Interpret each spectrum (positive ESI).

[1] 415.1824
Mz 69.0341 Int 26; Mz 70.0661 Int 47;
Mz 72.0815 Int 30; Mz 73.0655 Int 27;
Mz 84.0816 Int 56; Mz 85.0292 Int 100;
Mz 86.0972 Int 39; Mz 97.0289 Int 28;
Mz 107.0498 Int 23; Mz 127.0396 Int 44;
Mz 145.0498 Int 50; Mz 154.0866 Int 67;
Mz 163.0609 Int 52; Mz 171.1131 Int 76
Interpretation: By mass alone: 163.0609 C6H11O5+, 154.0866 C8H12NO2+, 127.0396 C6H7O3+, 107.0498 C7H7O+, 97.0289 C5H5O2+, 86.0972 C5H12N+, 85.0292 C4H5O2+, 84.0816 C5H10N+, 73.0655 C4H9O+, 72.0815 C4H10N+, 69.0341 C4H5O+. Possible markers: 163.0609 (hexose oxonium), 86.0972 (leucine or isoleucine immonium), 84.0816 (lysine or pipecolate immonium). Formula: undetermined. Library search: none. Observed at 1.2 min.

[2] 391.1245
Mz 57.0708 Int 7 = C4H9+; Mz 69.0343 Int 11 = C4H5O+;
Mz 70.0658 Int 6; Mz 71.0863 Int 14 = C5H11+;
Mz 81.0343 Int 17 = C5H5O+; Mz 85.0291 Int 27 = C4H5O2+;
Mz 97.0291 Int 12 = C5H5O2+; Mz 107.0497 Int 11 = C7H7O+;
Mz 109.0290 Int 13 = C6H5O2+; Mz 110.0717 Int 8;
Mz 127.0395 Int 20 = C6H7O3+; Mz 149.0238 Int 100 = C8H5O3+;
Mz 167.0343 Int 12 = C8H7O4+; Mz 187.0608 Int 26 = C8H11O5+
Interpretation: Likely formula C16H22O11 ([M+H]+, ion C16H23O11+). Confidence 0.73. Observed at 1.2 min.

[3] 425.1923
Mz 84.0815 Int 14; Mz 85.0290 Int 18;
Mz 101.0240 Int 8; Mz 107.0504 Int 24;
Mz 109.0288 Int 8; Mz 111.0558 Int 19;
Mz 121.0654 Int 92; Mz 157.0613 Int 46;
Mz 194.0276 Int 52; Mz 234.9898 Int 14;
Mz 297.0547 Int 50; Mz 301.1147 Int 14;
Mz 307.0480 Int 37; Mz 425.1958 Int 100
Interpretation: By mass alone: 157.0613 C6H9N2O3+, 121.0654 C8H9O+, 111.0558 C5H7N2O+, 109.0288 C6H5O2+, 101.0240 C4H5O3+, 85.0290 C4H5O2+, 84.0815 C5H10N+. Possible markers: 84.0815 (lysine or pipecolate immonium). Formula: undetermined. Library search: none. Observed at 1.2 min.

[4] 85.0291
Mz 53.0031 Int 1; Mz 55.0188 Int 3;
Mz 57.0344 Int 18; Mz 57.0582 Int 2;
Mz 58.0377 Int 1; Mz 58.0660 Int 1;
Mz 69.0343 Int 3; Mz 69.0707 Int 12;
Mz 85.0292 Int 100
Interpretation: Mass differences fit CO to 57.0344, CH2O to 55.0188. By mass alone: 69.0343 C4H5O+. Formula: undetermined. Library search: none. Observed at 1.2 min.

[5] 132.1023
Mz 69.0708 Int 12 = C5H9+; Mz 73.0656 Int 10 = C4H9O+;
Mz 86.0972 Int 100 = C5H12N+; Mz 87.1005 Int 10
Interpretation: [M+H]+ of C6H13NO2; a weak lead is Leucine, CC(C)CC(N)C(=O)O or something close to it. Class: Carboxylic acids and derivatives. Confidence 0.51. Observed at 1.2 min.
Ranked candidates for C6H13NO2 [M+H]+: 0.51 Leucine, CC(C)CC(N)C(=O)O; 0.08 Isoleucine, CCC(C)C(N)C(=O)O; 0.41 something else

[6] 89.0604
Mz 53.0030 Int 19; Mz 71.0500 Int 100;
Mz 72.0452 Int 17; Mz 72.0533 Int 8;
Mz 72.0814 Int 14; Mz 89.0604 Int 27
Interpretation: Mass differences fit H2O to 71.0500. By mass alone: 71.0500 C4H7O+. Formula: undetermined. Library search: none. Observed at 1.2 min.

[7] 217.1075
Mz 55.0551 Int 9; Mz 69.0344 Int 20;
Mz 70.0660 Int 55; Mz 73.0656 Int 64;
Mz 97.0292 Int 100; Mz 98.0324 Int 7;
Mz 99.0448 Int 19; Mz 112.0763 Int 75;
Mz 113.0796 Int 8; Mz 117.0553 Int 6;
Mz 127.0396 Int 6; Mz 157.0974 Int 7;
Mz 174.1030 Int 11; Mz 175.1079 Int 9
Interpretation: Mass differences fit HNCO to 174.1030. By mass alone: 174.1030 C10H12N3+, 127.0396 C6H7O3+, 117.0553 C5H9O3+, 112.0763 C6H10NO+, 99.0448 C5H7O2+, 97.0292 C5H5O2+, 73.0656 C4H9O+. Formula: undetermined. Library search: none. Observed at 1.2 min.

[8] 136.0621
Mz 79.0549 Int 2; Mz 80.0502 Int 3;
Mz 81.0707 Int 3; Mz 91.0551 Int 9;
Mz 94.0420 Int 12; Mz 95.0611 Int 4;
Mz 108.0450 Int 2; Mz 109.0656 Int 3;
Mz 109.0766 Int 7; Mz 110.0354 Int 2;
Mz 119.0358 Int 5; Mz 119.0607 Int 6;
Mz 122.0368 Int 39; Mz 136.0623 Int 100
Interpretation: Composition C5H6N5+; not identified further. Observed at 1.2 min.

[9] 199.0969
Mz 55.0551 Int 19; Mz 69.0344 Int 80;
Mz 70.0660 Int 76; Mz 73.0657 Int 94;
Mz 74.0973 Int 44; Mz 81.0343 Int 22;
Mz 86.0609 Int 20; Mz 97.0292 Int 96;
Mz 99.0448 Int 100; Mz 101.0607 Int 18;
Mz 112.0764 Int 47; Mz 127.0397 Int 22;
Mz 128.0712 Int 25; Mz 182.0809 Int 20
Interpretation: By mass alone: 128.0712 C6H10NO2+, 127.0397 C6H7O3+, 101.0607 C5H9O2+, 99.0448 C5H7O2+, 97.0292 C5H5O2+, 81.0343 C5H5O+. Formula: undetermined. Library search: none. Observed at 1.2 min.

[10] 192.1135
Mz 56.9658 Int 9; Mz 84.9605 Int 27;
Mz 86.0609 Int 33 = C4H8NO+; Mz 102.9710 Int 5;
Mz 108.0451 Int 12 = C6H6NO+; Mz 110.0604 Int 7 = C6H8NO+;
Mz 126.0556 Int 8; Mz 133.0650 Int 11 = C9H9O+;
Mz 165.0437 Int 11; Mz 168.0773 Int 6;
Mz 174.1029 Int 18 = C10H12N3+; Mz 175.0281 Int 6;
Mz 175.0872 Int 9 = C10H11N2O+; Mz 192.1154 Int 100 = precursor
Interpretation: Best ion formula, uncertain: C10H14N3O+. Confidence 0.86. Observed at 1.3 min.

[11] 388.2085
Mz 70.0660 Int 48 = C4H8N+; Mz 84.0816 Int 33 = C5H10N+;
Mz 85.0292 Int 15 = C4H5O2+; Mz 86.0972 Int 48 = C5H12N+;
Mz 123.0447 Int 20 = C7H7O2+; Mz 125.0715 Int 28 = C6H9N2O+;
Mz 147.0771 Int 11 = C5H11N2O3+; Mz 179.1185 Int 80 = C10H15N2O+;
Mz 207.1135 Int 38 = C11H15N2O2+; Mz 209.1289 Int 51 = C11H17N2O2+;
Mz 242.1512 Int 12 = C11H20N3O3+; Mz 304.1665 Int 48 = C16H22N3O3+;
Mz 370.1973 Int 24; Mz 388.2086 Int 100 = precursor
Interpretation: Best ion formula, uncertain: C17H30N3O7+. Confidence 0.53. Observed at 1.3 min.
Ranked candidates for C17H29N3O7 [M+H]+: 0.14 O=C(CNCCCCC1NC(=O)C2CCCN2C1=O)C(O)C(O)C(O)CO (in silico); 0.86 something else

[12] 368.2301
Mz 72.0816 Int 25 = C4H10N+; Mz 86.0972 Int 38 = C5H12N+;
Mz 110.0719 Int 65 = C5H8N3+; Mz 156.0772 Int 100 = C6H10N3O2+;
Mz 157.0813 Int 7; Mz 185.1655 Int 7 = C10H21N2O+;
Mz 269.1618 Int 5 = C12H21N4O3+; Mz 368.2303 Int 49 = precursor
Interpretation: Likely formula C17H29N5O4 ([M+H]+, ion C17H30N5O4+). Class: Polypeptides. Confidence 0.99. Observed at 1.3 min.
Ranked candidates for C17H29N5O4 [M+H]+: 0.30 CCC(C)C(N)C(=O)NC(C(=O)NC(Cc1cnc[nH]1)C(=O)O)C(C)C; 0.03 CC(C)CC(N)C(=O)NC(C(=O)NC(Cc1cnc[nH]1)C(=O)O)C(C)C; 0.67 something else

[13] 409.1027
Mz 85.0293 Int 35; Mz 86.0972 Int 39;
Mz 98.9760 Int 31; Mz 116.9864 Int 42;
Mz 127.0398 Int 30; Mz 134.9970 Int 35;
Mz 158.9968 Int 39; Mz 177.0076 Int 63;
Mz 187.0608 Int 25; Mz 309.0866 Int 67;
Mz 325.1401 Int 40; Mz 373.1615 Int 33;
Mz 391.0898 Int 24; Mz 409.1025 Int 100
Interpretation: By mass alone: 127.0398 C6H7O3+, 86.0972 C5H12N+, 85.0293 C4H5O2+. Possible markers: 86.0972 (leucine or isoleucine immonium). Formula: undetermined. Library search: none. Observed at 1.3 min.

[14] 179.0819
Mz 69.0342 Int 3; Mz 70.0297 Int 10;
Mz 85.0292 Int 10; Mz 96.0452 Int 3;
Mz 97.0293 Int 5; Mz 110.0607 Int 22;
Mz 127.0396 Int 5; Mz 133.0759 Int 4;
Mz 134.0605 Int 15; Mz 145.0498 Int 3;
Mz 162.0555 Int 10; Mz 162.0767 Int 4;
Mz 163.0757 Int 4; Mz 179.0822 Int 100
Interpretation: Mass differences fit NH3 to 162.0555, CH3NO to 134.0605, CH2O2 to 133.0759. Tentative formulas, best first: C9H11N2O2+, score 0.94. If right, neutral C9H10N2O2, [M+H]+. If C9H11N2O2+: peaks explained: 162.0555 C9H8NO2+, 134.0605 C8H8NO+, 133.0759 C8H9N2+, 110.0607 C6H8NO+, 97.0293 C5H5O2+, 96.0452 C5H6NO+, 85.0292 C4H5O2+, 70.0297 C3H4NO+, 69.0342 C4H5O+. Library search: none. Observed at 1.3 min.

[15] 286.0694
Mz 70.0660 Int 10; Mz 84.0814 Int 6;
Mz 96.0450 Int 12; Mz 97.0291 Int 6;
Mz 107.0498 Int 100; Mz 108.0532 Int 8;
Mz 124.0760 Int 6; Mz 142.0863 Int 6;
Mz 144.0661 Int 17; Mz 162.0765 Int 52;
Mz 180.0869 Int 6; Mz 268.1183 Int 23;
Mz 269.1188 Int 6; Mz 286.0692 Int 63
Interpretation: By mass alone: 144.0661 C6H10NO3+, 124.0760 C7H10NO+, 107.0498 C7H7O+, 97.0291 C5H5O2+, 96.0450 C5H6NO+, 84.0814 C5H10N+, 70.0660 C4H8N+. Tentative formulas, best first: C8H17NO8P+, score 0.45. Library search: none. Observed at 1.3 min.

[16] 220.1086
Mz 71.0500 Int 11 = C4H7O+; Mz 74.0609 Int 8 = C3H8NO+;
Mz 86.0608 Int 7 = C4H8NO+; Mz 86.0972 Int 7;
Mz 88.0401 Int 6 = C3H6NO2+; Mz 107.0498 Int 10 = C7H7O+;
Mz 166.0505 Int 6; Mz 174.1026 Int 12 = C10H12N3+;
Mz 174.1494 Int 20; Mz 175.0875 Int 7 = C10H11N2O+;
Mz 192.1140 Int 15 = C10H14N3O+; Mz 202.0980 Int 15 = C11H12N3O+;
Mz 203.0825 Int 14 = C11H11N2O2+; Mz 220.1091 Int 100 = precursor
Interpretation: Likely formula C11H13N3O2 ([M+H]+, ion C11H14N3O2+). Confidence 0.72. Observed at 1.3 min.

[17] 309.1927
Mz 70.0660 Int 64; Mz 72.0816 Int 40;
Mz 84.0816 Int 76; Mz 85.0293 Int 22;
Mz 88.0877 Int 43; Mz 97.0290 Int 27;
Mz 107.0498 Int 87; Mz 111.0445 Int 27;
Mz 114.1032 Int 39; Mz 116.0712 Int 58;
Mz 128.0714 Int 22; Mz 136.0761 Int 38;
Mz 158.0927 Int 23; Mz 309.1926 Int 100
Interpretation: By mass alone: 136.0761 C8H10NO+, 128.0714 C6H10NO2+, 116.0712 C5H10NO2+, 114.1032 C5H12N3+, 107.0498 C7H7O+, 97.0290 C5H5O2+, 88.0877 C3H10N3+, 85.0293 C4H5O2+, 84.0816 C5H10N+, 72.0816 C4H10N+. Possible markers: 136.0761 (tyrosine immonium), 84.0816 (lysine or pipecolate immonium). Formula: undetermined. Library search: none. Observed at 1.3 min.

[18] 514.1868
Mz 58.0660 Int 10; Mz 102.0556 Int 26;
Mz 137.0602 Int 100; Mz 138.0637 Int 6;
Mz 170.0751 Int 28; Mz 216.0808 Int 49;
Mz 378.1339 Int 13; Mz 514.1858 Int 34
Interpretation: By mass alone: 102.0556 C4H8NO2+. Tentative formulas, best first: C22H32N3O9S+, score 0.12. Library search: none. Observed at 1.3 min.

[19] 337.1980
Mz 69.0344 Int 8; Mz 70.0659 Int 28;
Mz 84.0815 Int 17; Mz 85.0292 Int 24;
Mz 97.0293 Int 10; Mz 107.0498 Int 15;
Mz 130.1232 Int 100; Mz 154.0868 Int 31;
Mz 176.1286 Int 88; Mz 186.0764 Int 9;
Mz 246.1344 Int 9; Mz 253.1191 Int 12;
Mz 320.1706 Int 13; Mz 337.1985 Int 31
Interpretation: Tentative formulas, best first: C14H29N2O7+, score 0.50. If C14H29N2O7+: fragment formulas: 253.1191 C12H17N2O4+, 246.1344 C11H20NO5+, 176.1286 C8H18NO3+, 154.0868 C8H12NO2+, 130.1232 C7H16NO+, 107.0498 C7H7O+, 97.0293 C5H5O2+, 85.0292 C4H5O2+, 84.0815 C5H10N+, 70.0659 C4H8N+, 69.0344 C4H5O+. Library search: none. Observed at 1.3 min.

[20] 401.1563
Mz 85.0292 Int 39 = C4H5O2+; Mz 87.0561 Int 30 = C3H7N2O+;
Mz 97.0292 Int 27 = C5H5O2+; Mz 107.0499 Int 56 = C7H7O+;
Mz 121.0654 Int 67 = C8H9O+; Mz 127.0397 Int 28 = C6H7O3+;
Mz 187.0607 Int 46 = C8H11O5+; Mz 194.1181 Int 39 = C11H16NO2+;
Mz 205.0717 Int 41 = C8H13O6+; Mz 211.0720 Int 83 = C9H11N2O4+;
Mz 240.1236 Int 76 = C12H18NO4+; Mz 259.0933 Int 100 = C10H15N2O6+;
Mz 277.1036 Int 51 = C10H17N2O7+; Mz 295.1145 Int 35 = C10H19N2O8+
Interpretation: Best ion formula, uncertain: C17H25N2O9+. Confidence 0.65. Observed at 1.3 min.

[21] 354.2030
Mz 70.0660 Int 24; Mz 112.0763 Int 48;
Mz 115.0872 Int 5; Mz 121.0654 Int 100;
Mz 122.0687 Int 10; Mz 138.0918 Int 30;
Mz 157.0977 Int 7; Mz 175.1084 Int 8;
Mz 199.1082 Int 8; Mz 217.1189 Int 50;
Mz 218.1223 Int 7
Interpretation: Tentative formulas, best first: C17H28N3O5+, score 0.69. If right, neutral C17H27N3O5, [M+H]+. If C17H28N3O5+: peaks explained: 217.1189 C9H17N2O4+, 199.1082 C9H15N2O3+, 175.1084 C7H15N2O3+, 157.0977 C7H13N2O2+, 138.0918 C8H12NO+, 121.0654 C8H9O+, 115.0872 C5H11N2O+, 112.0763 C6H10NO+, 70.0660 C4H8N+. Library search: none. Observed at 1.3 min.

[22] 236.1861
Mz 59.0501 Int 15 = C3H7O+; Mz 72.0816 Int 17 = C4H10N+;
Mz 86.0972 Int 14 = C5H12N+; Mz 98.0972 Int 40 = C6H12N+;
Mz 120.0814 Int 36 = C8H10N+; Mz 146.0606 Int 48;
Mz 156.1389 Int 41 = C9H18NO+; Mz 168.0775 Int 25;
Mz 174.1495 Int 75 = C9H20NO2+; Mz 200.1287 Int 13;
Mz 218.1396 Int 74; Mz 218.1741 Int 16;
Mz 219.1134 Int 16; Mz 236.1856 Int 100 = precursor
Interpretation: Likely formula C11H25NO4 ([M+H]+, ion C11H26NO4+). Confidence 0.84. Observed at 1.3 min.
Ranked candidates for C11H25NO4 [M+H]+: 0.18 CC(O)CN(CC(C)O)CC(C)OCCO; 0.82 something else

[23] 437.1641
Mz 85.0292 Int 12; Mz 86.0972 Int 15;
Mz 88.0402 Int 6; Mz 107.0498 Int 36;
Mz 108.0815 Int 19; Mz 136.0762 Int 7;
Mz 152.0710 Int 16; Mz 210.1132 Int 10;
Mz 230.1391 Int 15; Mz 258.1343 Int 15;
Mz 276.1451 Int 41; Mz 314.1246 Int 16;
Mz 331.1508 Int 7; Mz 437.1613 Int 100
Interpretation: By mass alone: 152.0710 C8H10NO2+, 136.0762 C8H10NO+, 108.0815 C7H10N+, 107.0498 C7H7O+, 88.0402 C3H6NO2+, 86.0972 C5H12N+, 85.0292 C4H5O2+. Possible markers: 136.0762 (tyrosine immonium), 86.0972 (leucine or isoleucine immonium). Formula: undetermined. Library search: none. Observed at 1.3 min.

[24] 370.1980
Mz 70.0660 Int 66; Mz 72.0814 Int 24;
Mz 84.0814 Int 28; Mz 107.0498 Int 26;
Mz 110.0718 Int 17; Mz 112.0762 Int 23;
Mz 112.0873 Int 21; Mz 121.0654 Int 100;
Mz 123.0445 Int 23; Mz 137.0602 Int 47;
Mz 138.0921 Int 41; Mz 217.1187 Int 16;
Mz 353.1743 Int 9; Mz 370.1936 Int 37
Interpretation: By mass alone: 138.0921 C8H12NO+, 123.0445 C7H7O2+, 121.0654 C8H9O+, 112.0873 C5H10N3+, 112.0762 C6H10NO+, 110.0718 C5H8N3+, 107.0498 C7H7O+, 84.0814 C5H10N+, 72.0814 C4H10N+. Possible markers: 110.0718 (histidine immonium), 84.0814 (lysine or pipecolate immonium). Formula: undetermined. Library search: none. Observed at 1.3 min.

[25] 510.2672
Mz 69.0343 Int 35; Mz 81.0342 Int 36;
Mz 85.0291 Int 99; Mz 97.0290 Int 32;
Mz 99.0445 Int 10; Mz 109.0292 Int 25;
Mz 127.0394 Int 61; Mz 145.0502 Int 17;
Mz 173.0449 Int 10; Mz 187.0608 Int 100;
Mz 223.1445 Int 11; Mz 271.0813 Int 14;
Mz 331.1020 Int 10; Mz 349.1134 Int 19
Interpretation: By mass alone: 145.0502 C6H9O4+, 127.0394 C6H7O3+, 109.0292 C6H5O2+, 99.0445 C5H7O2+, 97.0290 C5H5O2+, 85.0291 C4H5O2+, 81.0342 C5H5O+. Formula: undetermined. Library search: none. Observed at 1.3 min.

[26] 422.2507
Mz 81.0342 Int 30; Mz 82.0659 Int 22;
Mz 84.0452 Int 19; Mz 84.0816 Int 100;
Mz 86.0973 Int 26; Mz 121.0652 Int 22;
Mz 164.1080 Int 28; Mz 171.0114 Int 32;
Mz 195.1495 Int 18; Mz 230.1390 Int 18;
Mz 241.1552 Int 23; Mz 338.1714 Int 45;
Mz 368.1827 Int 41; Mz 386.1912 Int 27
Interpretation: By mass alone: 164.1080 C10H14NO+, 121.0652 C8H9O+, 86.0973 C5H12N+, 84.0816 C5H10N+, 84.0452 C4H6NO+, 82.0659 C5H8N+, 81.0342 C5H5O+. Possible markers: 86.0973 (leucine or isoleucine immonium), 84.0816 (lysine or pipecolate immonium), 84.0452 (glutamate or glutamine fragment). Formula: undetermined. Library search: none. Observed at 1.3 min.

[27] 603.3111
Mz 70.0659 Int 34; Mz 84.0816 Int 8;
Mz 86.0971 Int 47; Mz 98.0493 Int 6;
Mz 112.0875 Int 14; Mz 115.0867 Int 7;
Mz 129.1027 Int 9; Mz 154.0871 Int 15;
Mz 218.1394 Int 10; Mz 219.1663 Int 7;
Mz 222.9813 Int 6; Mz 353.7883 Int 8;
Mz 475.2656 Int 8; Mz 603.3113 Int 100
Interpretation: By mass alone: 154.0871 C8H12NO2+, 129.1027 C6H13N2O+, 112.0875 C5H10N3+, 86.0971 C5H12N+, 84.0816 C5H10N+, 70.0659 C4H8N+. Possible markers: 86.0971 (leucine or isoleucine immonium), 84.0816 (lysine or pipecolate immonium), 70.0659 (proline immonium). Tentative formulas, best first: C24H43N8O10+, score 0.10. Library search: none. Observed at 1.3 min.

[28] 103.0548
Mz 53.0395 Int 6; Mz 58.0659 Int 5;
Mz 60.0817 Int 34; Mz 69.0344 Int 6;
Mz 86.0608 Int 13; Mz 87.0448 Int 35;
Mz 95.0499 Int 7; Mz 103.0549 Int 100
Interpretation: Best ion formula, uncertain: C8H7+. May be an in-source fragment. Observed at 1.4 min.

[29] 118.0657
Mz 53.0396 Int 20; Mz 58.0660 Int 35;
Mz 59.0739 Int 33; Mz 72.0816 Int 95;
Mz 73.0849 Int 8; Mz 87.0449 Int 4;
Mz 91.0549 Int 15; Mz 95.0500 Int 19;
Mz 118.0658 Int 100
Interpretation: Composition C8H8N+; not identified further. Observed at 1.4 min.

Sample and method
Sample origin: Cyrtopodium glutiniferum
Mass spectrometer: Q Exactive Plus
Preparation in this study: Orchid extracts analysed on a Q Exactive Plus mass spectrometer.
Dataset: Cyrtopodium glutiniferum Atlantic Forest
